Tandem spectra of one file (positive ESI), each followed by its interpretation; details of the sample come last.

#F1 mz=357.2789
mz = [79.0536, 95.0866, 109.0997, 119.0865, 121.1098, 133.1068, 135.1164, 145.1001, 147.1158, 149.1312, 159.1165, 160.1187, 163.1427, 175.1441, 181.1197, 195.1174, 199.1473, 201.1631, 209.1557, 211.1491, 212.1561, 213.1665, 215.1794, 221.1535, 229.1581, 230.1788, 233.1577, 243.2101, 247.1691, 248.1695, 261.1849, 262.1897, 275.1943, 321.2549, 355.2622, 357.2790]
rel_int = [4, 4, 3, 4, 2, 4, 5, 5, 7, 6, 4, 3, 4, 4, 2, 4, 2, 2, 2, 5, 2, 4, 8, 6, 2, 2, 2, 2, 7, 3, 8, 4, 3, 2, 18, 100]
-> Composition C24H37O2+; not identified further. Retention time: 4.4 min.

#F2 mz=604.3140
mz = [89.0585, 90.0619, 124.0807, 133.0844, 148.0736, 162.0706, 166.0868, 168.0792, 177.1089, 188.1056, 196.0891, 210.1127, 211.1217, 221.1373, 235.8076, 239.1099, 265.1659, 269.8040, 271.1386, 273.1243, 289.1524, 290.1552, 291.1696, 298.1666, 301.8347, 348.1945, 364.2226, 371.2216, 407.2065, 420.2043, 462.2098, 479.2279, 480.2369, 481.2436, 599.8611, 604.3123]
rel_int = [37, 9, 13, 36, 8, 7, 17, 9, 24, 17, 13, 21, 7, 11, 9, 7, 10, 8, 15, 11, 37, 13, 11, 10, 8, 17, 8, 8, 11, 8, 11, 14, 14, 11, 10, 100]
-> Fragments with one fitting formula: 166.0868 C9H12NO2+, 89.0585 C4H9O2+. Commonly read as 89.0585 (polyethylene glycol unit), though other structures fit. Formula: undetermined. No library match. Retention time: 4.3 min.

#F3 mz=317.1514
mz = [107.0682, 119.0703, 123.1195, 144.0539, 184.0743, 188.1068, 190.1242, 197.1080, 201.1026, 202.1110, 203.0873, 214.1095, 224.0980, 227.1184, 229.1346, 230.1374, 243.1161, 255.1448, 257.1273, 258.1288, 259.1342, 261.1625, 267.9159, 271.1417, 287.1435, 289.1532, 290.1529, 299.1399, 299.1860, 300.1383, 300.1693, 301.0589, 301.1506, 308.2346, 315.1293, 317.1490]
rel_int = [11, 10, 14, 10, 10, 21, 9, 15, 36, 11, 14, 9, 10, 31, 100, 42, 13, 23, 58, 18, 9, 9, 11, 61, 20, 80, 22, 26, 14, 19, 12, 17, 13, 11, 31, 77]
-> Best ion formula, uncertain: C17H21N2O4+. This scan alone may not settle the call. Retention time: 4.2 min.

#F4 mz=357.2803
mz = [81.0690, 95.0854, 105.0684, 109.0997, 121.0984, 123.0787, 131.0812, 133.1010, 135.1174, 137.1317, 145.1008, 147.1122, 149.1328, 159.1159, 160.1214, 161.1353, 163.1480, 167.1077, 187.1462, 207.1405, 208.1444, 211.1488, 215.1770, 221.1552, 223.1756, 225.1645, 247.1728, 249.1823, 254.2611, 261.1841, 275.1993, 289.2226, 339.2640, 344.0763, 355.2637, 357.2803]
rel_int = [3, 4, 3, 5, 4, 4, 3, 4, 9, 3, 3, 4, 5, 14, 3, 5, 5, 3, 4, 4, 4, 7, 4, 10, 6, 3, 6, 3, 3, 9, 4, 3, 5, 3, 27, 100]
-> Best ion formula, uncertain: C24H37O2+. Retention time: 4.4 min.

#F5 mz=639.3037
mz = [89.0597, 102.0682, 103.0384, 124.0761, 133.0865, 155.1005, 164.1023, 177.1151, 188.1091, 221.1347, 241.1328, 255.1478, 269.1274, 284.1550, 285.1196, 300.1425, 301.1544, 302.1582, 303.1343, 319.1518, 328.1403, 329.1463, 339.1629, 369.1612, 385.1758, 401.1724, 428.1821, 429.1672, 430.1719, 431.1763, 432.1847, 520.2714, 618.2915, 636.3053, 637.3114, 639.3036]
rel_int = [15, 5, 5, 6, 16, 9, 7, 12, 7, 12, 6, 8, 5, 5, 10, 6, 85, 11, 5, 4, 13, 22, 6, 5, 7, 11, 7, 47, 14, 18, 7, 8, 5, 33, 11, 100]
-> Fragments with one fitting formula: 133.0865 C6H13O3+, 124.0761 C7H10NO+, 103.0384 C4H7O3+, 89.0597 C4H9O2+. Commonly read as 133.0865 (polyethylene glycol unit), 89.0597 (polyethylene glycol unit), though other structures fit. Formula: undetermined. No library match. Retention time: 4.1 min.

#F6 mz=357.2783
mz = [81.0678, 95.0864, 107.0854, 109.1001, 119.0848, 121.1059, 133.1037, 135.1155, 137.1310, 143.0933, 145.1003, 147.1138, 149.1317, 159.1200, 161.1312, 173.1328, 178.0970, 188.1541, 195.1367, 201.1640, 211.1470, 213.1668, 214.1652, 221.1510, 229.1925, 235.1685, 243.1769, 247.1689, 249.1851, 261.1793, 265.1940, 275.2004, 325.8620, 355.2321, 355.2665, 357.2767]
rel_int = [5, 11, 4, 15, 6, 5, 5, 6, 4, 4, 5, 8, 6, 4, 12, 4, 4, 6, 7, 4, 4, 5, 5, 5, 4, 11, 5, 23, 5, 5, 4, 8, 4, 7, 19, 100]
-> Composition C24H37O2+; not identified further. Retention time: 4.4 min.

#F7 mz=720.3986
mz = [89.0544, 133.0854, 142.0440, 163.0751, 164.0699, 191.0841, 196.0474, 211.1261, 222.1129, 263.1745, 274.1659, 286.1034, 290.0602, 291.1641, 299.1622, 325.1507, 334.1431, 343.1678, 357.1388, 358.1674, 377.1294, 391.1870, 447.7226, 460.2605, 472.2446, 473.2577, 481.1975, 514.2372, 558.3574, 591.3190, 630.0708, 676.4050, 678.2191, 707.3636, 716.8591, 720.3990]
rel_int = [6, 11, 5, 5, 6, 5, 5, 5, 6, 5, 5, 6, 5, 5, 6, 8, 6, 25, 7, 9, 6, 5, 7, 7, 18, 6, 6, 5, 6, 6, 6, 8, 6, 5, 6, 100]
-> Precursor loses CO2 to 676.4050. Formula: undetermined. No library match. Retention time: 4.3 min.

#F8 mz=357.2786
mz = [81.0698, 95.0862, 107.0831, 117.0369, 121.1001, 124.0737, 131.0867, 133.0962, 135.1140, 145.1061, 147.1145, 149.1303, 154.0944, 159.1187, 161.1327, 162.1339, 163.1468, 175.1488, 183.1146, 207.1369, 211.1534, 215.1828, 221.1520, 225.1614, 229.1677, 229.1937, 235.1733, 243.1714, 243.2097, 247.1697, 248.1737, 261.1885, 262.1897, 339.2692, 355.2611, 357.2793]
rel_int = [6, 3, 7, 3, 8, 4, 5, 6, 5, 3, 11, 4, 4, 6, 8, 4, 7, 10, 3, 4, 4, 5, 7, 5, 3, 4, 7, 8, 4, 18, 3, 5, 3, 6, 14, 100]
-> Composition C24H37O2+; not identified further. Retention time: 4.3 min.

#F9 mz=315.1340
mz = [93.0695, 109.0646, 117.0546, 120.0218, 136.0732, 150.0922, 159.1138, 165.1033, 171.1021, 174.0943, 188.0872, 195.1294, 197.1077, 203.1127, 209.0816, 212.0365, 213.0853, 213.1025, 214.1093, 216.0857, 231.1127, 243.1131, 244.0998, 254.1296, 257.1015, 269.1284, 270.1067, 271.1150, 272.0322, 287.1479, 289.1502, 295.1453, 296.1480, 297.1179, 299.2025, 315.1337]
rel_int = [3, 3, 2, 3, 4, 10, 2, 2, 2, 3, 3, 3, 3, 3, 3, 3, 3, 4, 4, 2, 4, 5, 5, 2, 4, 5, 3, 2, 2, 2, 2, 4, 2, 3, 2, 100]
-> Best ion formula, uncertain: C17H19N2O4+. Retention time: 4.4 min.

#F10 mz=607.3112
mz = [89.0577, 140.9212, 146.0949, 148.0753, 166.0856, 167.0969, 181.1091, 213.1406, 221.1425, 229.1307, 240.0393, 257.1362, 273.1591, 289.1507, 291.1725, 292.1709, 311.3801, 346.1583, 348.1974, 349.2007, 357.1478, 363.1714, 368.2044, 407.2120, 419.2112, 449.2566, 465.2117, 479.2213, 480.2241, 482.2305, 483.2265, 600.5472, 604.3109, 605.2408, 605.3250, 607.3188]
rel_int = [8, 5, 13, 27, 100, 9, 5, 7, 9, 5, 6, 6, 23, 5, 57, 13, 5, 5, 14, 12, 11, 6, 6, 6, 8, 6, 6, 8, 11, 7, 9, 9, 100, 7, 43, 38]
assignment = ["", "", "", "C9H10NO+", "C9H12NO2+", "", "", "", "", "", "", "", "C16H21N2O2+", "C11H21N4O5+", "", "", "", "C14H24N3O7+", "", "", "C24H21O3+", "C22H23N2O3+", "", "", "", "", "C25H29N4O5+", "", "C27H32N2O6+•", "", "C30H31N2O4+", "", "", "", "", ""]
-> Likely formula C33H42N4O7 ([M+H]+, ion C33H43N4O7+). This scan alone may not settle the call. Retention time: 4.3 min.

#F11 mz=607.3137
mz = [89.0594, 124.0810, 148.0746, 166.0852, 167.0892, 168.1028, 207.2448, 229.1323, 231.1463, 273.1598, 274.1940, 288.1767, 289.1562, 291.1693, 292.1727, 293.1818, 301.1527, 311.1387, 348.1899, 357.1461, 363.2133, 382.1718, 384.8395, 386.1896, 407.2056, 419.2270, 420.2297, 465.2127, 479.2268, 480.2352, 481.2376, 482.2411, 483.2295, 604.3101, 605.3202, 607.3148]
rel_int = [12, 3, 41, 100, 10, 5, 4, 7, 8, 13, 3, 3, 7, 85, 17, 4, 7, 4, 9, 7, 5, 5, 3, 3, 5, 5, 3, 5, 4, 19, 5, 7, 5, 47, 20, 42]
assignment = ["", "", "C9H10NO+", "C9H12NO2+", "", "", "", "C14H17N2O+", "", "C16H21N2O2+", "", "", "", "C16H23N2O3+", "", "C11H25N4O5+", "C17H21N2O3+", "", "C18H26N3O4+", "", "C16H31N2O7+", "", "", "", "", "C21H31N4O5+", "", "C25H29N4O5+", "C26H31N4O5+", "C28H34NO6+", "", "C30H32N3O3+", "C30H31N2O4+", "", "", "C33H43N4O7+ (precursor)"]
-> Likely formula C33H42N4O7 ([M+H]+, ion C33H43N4O7+). Class: Tetrapyrroles and derivatives. This scan alone may not settle the call. Retention time: 4.4 min.

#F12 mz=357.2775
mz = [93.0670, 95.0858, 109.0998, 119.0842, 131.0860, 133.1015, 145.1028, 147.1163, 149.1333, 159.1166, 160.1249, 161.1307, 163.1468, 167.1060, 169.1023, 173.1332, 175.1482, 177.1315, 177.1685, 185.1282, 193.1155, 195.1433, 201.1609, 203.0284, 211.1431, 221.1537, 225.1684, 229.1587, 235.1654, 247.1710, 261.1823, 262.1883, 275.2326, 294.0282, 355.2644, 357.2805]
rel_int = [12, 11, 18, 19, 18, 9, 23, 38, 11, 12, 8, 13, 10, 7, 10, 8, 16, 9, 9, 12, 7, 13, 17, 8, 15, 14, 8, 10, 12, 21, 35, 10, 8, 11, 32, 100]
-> Best ion formula, uncertain: C24H37O2+. Retention time: 4.4 min.

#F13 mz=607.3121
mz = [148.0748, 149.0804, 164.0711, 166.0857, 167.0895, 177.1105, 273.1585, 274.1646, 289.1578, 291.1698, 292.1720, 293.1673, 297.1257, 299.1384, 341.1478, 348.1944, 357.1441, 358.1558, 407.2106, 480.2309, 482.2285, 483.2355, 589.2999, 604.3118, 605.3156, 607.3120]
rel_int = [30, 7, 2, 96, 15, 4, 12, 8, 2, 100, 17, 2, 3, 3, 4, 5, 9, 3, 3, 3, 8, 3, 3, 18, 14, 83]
assignment = ["C9H10NO+", "", "", "C9H12NO2+", "", "", "C16H21N2O2+", "C13H24NO5+", "", "C16H23N2O3+", "", "", "", "", "C19H21N2O4+", "C23H26NO2+", "C19H21N2O5+", "", "", "", "C26H32N3O6+", "", "", "", "", "C33H43N4O7+ (precursor)"]
-> Likely formula C33H42N4O7 ([M+H]+, ion C33H43N4O7+). Class: Tetrapyrroles and derivatives. Retention time: 4.4 min.

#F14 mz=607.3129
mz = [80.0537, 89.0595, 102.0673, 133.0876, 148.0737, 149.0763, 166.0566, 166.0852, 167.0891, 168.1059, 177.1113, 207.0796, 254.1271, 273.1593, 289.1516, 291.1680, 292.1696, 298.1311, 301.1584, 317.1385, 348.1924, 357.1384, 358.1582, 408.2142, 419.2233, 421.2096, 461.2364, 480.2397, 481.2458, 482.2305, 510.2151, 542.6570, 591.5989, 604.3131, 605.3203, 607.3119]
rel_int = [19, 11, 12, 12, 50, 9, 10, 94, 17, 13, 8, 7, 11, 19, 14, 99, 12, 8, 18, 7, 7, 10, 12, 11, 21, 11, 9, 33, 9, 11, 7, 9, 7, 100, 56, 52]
assignment = ["", "", "", "", "", "", "", "C9H12NO2+", "", "", "", "C15H11O+", "C15H16N3O+", "C16H21N2O2+", "", "C16H23N2O3+", "", "", "C22H21O+", "", "", "C14H21N4O7+", "C15H24N3O7+", "", "", "", "C23H33N4O6+", "", "", "", "", "", "", "", "", "C33H43N4O7+ (precursor)"]
-> Likely formula C33H42N4O7 ([M+H]+, ion C33H43N4O7+). Class: Tetrapyrroles and derivatives. This scan alone may not settle the call. Retention time: 4.3 min.

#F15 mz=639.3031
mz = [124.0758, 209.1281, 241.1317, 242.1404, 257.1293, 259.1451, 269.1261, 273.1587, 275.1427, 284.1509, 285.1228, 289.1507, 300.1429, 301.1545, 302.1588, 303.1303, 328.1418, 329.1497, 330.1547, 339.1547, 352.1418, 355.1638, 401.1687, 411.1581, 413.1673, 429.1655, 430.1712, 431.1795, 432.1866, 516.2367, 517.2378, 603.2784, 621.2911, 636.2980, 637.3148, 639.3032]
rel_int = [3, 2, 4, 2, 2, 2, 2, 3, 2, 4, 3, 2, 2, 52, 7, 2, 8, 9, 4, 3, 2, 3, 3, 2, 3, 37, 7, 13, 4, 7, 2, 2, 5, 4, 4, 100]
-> Fragments with one fitting formula: 124.0758 C7H10NO+. Candidate ion formulas, none certain: C33H43N4O9+ (score 0.12, explains 93%). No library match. Retention time: 4.2 min.

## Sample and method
Organism: Homo sapiens
Acquired on: maXis impact HD
Method: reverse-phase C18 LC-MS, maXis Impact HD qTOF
Material: stool (fecal swab)
Extract: 90% ethanol-water
Study: American Gut Phase 1 - Metabolomics
Tags: human, stool, fecal, metabolome
Accession: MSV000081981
